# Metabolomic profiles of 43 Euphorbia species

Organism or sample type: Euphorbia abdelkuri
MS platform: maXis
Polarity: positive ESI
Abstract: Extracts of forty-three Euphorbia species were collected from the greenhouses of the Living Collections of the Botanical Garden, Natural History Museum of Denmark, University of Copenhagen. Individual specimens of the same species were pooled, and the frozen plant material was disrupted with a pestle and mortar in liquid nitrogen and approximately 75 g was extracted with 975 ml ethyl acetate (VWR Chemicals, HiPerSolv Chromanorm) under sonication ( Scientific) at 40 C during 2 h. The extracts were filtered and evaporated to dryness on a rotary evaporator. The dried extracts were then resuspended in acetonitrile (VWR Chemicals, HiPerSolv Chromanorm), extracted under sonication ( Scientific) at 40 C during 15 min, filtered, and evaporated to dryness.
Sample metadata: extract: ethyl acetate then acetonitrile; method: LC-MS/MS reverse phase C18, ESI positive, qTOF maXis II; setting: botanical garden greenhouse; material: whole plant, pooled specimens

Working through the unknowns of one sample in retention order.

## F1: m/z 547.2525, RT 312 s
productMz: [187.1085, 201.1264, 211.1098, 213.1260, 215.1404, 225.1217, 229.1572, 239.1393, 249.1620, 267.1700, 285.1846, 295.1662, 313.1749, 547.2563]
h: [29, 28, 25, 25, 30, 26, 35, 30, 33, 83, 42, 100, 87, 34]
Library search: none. No formula scored well.

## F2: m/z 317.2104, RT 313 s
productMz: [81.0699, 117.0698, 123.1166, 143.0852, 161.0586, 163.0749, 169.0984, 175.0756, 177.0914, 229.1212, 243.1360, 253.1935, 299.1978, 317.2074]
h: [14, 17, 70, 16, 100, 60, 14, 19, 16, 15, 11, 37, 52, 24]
Likely calcium adduct ion: CaC17H34ONa+. (p = 0.57)

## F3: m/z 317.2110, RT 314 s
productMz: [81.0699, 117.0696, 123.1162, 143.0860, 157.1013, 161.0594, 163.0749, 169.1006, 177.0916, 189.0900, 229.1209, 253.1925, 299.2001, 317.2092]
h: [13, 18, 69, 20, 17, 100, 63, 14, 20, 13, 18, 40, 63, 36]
Likely calcium adduct ion: CaC17H34ONa+. (p = 0.57)

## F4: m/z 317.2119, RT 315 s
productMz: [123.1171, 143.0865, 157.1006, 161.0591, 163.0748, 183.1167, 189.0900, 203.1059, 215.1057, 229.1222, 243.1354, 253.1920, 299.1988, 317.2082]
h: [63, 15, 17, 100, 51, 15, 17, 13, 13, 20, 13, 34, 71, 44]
Likely calcium adduct ion: CaC17H34ONa+. (p = 0.57)

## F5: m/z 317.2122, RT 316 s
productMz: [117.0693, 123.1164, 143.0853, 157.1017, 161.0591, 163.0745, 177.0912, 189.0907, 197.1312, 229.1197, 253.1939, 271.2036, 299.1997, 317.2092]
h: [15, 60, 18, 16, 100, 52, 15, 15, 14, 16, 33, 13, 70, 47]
Likely calcium adduct ion: CaC17H34ONa+. (p = 0.57)

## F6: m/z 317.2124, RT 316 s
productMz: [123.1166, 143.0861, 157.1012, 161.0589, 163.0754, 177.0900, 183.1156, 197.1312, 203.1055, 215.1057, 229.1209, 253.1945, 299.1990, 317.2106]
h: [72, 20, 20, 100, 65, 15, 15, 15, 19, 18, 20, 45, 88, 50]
Likely calcium adduct ion: CaC17H34ONa+. (p = 0.57)

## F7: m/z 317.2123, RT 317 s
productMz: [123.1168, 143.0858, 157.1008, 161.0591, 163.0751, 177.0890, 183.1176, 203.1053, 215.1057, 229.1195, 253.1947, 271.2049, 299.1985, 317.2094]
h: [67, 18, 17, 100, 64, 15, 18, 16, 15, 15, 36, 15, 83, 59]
Likely calcium adduct ion: CaC17H34ONa+. (p = 0.57)

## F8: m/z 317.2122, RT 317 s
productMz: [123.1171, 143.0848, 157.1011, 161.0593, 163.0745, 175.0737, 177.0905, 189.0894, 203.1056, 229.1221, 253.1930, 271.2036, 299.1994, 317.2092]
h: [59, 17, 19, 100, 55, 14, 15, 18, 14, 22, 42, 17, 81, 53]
Likely calcium adduct ion: CaC17H34ONa+. (p = 0.57)

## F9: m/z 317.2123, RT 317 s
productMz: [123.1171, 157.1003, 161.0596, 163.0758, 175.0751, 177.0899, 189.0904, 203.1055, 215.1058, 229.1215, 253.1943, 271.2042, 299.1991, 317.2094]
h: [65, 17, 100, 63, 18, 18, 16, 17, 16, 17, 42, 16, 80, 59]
Likely calcium adduct ion: CaC17H34ONa+. (p = 0.57)

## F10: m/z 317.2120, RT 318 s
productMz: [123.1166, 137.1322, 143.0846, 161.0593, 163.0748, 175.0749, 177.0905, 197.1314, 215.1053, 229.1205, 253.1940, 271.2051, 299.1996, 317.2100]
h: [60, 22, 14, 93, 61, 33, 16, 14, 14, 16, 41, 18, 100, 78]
Likely calcium adduct ion: CaC17H34ONa+. (p = 0.57)

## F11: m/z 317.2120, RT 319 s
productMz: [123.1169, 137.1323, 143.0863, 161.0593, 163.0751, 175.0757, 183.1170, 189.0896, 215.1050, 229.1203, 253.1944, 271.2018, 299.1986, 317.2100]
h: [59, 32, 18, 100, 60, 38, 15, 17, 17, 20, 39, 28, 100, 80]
Likely calcium adduct ion: CaC17H34ONa+. (p = 0.57)

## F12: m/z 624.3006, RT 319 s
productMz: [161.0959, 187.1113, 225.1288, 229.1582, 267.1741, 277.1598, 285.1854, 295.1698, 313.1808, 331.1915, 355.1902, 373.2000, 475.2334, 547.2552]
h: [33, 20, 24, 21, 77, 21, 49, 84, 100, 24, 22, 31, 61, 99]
The ion is C31H46NO12+.

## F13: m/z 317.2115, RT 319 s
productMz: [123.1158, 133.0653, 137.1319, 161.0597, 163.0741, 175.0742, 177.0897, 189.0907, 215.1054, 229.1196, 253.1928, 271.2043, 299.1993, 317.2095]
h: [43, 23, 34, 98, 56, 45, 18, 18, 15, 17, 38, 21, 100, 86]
Likely calcium adduct ion: CaC17H34ONa+. (p = 0.57)

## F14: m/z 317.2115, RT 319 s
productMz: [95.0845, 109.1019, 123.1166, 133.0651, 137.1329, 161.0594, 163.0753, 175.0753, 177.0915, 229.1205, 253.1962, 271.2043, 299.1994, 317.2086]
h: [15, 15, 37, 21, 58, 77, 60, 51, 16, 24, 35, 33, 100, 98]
Likely calcium adduct ion: CaC17H34ONa+. (p = 0.57)

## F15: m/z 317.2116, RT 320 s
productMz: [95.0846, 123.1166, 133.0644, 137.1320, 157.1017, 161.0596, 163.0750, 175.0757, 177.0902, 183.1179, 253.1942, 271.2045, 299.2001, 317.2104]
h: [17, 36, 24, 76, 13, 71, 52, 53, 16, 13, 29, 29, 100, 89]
Likely calcium adduct ion: CaC17H34ONa+. (p = 0.57)

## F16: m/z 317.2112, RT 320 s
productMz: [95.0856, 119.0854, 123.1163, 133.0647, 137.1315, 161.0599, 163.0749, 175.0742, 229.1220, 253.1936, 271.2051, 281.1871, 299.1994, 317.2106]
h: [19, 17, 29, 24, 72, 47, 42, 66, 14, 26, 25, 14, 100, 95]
Likely calcium adduct ion: CaC17H34ONa+. (p = 0.57)

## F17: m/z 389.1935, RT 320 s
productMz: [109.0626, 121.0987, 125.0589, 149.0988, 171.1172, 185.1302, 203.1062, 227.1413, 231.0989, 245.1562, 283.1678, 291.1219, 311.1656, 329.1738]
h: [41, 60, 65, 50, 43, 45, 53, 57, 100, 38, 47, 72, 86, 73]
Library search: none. No formula scored well. Mass differences fit C6H10O5 to 227.1413. Low-mass fragments fit 125.0589 C7H9O2+.

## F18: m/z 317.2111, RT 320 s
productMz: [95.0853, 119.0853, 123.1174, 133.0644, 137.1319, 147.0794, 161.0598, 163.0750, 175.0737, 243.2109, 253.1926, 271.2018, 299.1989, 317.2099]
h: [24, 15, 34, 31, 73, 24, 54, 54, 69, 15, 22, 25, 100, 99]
Likely calcium adduct ion: CaC17H34ONa+. (p = 0.57)

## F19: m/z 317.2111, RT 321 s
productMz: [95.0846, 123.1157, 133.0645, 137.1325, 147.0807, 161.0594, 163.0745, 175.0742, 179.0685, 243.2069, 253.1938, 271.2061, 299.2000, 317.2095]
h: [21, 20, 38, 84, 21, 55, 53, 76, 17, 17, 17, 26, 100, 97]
Likely calcium adduct ion: CaC17H34ONa+. (p = 0.57)

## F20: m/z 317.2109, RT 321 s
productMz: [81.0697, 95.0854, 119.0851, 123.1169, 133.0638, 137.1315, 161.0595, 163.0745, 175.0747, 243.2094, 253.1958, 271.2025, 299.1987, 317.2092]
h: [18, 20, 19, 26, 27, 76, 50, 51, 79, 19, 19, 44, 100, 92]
Likely calcium adduct ion: CaC17H34ONa+. (p = 0.57)

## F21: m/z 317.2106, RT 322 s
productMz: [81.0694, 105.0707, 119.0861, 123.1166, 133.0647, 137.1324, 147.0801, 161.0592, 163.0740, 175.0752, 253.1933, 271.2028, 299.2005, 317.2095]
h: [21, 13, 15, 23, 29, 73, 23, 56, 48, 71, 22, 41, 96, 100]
Likely calcium adduct ion: CaC17H34ONa+. (p = 0.57)

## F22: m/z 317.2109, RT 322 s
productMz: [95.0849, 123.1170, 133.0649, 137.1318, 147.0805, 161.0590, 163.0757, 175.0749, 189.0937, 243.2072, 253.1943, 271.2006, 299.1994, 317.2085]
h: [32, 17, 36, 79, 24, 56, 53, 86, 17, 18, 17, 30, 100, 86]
Likely calcium adduct ion: CaC17H34ONa+. (p = 0.57)

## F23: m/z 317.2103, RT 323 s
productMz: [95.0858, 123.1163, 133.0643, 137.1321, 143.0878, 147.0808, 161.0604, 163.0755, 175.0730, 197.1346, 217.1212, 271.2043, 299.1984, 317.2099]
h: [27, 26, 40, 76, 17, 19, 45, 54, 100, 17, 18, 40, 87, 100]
Likely calcium adduct ion: CaC17H34ONa+. (p = 0.57)

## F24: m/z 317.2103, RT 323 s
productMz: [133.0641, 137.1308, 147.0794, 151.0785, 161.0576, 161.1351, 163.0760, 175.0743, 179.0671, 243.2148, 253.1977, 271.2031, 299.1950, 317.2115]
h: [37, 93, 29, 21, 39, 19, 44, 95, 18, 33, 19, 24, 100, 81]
Likely calcium adduct ion: CaC17H34ONa+. (p = 0.57)

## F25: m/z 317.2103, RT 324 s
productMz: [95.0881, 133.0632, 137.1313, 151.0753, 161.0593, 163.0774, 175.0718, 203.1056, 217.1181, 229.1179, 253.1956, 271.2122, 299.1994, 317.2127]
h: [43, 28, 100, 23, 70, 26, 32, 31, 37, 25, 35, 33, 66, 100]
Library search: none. Ranked ion formulas (unconfirmed): C20H29O3+ (37% of fragment height). Assuming C20H29O3+: fragment formulas: 299.1994 C20H27O2+, 203.1056 C13H15O2+, 161.0593 C10H9O2+, 151.0753 C9H11O2+, 137.1313 C10H17+, 133.0632 C9H9O+. Mass differences fit H2O to 299.1994.

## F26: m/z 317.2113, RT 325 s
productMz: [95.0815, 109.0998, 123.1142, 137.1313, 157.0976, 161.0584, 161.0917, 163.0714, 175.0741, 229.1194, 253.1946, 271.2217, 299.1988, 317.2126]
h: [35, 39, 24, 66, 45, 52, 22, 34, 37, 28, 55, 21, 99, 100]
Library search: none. No formula scored well. Mass differences fit CH2O2 + H2O to 253.1946. Low-mass fragments fit 137.1313 C10H17+, 109.0998 C8H13+.

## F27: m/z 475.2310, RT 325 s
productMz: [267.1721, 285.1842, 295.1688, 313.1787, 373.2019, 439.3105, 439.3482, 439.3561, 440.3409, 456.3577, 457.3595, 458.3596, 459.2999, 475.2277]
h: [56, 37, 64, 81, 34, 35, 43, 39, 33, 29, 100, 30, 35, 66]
Tentative composition C26H35O8+. Some main peaks are unassigned, so the spectrum may be mixed.

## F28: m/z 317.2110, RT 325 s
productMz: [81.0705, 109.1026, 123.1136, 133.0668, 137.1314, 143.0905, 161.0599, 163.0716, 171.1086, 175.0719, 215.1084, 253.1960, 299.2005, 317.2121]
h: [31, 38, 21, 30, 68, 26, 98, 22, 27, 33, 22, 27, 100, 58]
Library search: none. No formula scored well. Mass differences fit H2O to 299.2005, CH2O2 + H2O to 253.1960. Low-mass fragments fit 137.1314 C10H17+.

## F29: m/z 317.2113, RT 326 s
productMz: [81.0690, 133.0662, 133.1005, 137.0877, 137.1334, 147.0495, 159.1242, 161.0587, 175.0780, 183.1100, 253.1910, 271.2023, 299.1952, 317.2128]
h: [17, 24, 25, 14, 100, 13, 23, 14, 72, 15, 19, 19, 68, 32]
The ion is C20H29O3+. A better scan would help confirm this. Some main peaks are unassigned, so the spectrum may be mixed.
